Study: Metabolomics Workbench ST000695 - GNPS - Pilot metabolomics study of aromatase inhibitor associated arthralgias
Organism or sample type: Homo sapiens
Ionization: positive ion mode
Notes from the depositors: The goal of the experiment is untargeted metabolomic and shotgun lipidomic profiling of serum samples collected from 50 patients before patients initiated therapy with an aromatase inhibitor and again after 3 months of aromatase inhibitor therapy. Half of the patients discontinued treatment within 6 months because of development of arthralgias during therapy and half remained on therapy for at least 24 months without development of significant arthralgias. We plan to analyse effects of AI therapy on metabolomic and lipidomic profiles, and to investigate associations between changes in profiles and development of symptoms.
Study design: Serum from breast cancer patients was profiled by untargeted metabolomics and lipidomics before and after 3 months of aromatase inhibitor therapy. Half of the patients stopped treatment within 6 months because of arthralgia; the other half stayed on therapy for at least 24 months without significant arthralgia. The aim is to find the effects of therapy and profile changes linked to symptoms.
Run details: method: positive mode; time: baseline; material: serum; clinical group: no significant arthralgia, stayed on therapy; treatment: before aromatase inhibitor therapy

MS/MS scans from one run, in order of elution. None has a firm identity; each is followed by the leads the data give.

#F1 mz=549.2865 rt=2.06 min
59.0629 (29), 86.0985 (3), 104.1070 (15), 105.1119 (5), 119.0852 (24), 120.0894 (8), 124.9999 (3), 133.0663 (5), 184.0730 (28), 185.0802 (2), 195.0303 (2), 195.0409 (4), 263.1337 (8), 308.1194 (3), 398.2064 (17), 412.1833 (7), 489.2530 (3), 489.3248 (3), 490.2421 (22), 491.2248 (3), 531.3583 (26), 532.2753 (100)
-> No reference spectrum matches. No confident formula. By mass alone: 119.0852 C9H11+, 104.1070 C5H14NO+. Commonly read as 104.1070 (choline), though other structures fit.

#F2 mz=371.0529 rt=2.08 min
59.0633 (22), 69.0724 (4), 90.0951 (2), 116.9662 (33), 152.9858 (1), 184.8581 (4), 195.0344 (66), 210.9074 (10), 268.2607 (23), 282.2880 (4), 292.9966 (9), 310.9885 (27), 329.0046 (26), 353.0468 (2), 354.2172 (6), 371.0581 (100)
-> Reads as metal adduct ion. A better scan would help confirm this.

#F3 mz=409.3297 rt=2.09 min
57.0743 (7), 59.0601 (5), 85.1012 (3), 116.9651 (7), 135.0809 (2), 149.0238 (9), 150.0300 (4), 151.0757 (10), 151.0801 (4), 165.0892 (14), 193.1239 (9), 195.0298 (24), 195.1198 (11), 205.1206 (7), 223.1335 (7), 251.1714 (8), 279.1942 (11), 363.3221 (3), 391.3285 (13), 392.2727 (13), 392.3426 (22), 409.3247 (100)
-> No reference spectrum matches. No confident formula. By mass alone: 85.1012 C6H13+, 59.0601 C2H7N2+.

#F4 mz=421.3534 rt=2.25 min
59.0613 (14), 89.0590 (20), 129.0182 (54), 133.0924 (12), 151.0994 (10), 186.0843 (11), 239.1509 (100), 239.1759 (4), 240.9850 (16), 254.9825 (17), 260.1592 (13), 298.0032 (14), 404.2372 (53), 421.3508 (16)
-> Tentative composition C23H49O6+. A better scan would help confirm this.

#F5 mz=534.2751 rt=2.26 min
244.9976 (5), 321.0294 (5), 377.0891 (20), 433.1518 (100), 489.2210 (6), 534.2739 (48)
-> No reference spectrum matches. Ranked ion formulas (unconfirmed): C25H46NO7P2+, score 0.12.

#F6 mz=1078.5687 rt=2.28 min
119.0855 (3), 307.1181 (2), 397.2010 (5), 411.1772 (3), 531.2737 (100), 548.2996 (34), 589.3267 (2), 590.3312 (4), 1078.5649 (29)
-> Tentative composition C66H80NO12+. Another ion of the same compound would help confirm this. Much of the strong signal is not assigned to this ion.

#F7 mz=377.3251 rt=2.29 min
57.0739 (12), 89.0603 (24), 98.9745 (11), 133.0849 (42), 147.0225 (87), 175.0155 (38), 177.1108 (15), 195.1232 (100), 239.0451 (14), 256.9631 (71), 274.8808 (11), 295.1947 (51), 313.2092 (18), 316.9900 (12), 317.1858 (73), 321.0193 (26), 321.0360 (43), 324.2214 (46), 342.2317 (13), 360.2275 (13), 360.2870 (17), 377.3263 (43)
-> Ion C21H45O5+, likely [M+H]+ of C21H44O5; structure open.

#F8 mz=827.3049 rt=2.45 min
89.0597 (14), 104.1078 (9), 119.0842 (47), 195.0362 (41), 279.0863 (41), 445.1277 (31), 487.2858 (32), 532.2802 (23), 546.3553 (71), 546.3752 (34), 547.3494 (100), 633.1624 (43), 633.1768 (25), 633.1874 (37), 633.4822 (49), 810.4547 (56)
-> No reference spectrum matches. No confident formula. By mass alone: 104.1078 C5H14NO+, 89.0597 C4H9O2+.

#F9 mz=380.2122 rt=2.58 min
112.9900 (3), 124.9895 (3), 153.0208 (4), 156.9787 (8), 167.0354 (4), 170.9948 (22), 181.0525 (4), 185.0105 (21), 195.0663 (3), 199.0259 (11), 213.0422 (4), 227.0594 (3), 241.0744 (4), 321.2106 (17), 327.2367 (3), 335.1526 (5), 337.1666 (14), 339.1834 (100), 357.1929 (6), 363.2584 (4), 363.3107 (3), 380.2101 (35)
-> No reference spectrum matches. Ranked ion formulas (unconfirmed): C17H34NO6S+, score 0.11.

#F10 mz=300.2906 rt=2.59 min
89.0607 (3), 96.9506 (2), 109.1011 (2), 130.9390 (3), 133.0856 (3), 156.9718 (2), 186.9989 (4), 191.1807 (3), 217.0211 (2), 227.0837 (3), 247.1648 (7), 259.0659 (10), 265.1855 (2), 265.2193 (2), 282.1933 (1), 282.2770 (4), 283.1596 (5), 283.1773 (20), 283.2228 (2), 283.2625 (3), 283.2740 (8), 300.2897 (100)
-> Tentative composition C18H38NO2+.

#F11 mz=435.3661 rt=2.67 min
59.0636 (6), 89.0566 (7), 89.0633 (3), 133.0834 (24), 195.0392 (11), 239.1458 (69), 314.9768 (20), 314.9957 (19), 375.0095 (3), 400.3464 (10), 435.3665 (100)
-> Tentative composition C24H51O6+. Another ion of the same compound would help confirm this.

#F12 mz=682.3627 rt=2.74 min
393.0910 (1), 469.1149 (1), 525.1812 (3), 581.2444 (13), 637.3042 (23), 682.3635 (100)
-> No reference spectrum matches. Ranked ion formulas (unconfirmed): C35H56NO10S+, score 0.15. Neutral losses: C2H7N to 637.3042.

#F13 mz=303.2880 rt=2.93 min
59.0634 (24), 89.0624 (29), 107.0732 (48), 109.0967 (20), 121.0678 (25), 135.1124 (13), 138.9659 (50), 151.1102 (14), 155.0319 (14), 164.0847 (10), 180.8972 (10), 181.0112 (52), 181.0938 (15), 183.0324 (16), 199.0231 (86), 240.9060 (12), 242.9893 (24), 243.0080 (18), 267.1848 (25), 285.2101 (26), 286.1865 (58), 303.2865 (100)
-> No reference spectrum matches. No confident formula.

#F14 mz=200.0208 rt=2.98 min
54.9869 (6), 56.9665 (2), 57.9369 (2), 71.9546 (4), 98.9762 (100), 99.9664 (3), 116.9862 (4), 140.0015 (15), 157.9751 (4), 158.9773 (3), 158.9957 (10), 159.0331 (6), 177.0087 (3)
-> Probably not a sample metabolite as such: calcium adduct ion, CaC6H10NO4+.

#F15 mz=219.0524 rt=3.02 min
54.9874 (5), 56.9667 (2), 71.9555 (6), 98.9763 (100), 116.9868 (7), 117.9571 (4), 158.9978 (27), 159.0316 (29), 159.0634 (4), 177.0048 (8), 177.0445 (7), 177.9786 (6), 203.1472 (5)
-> Reads as metal adduct ion.
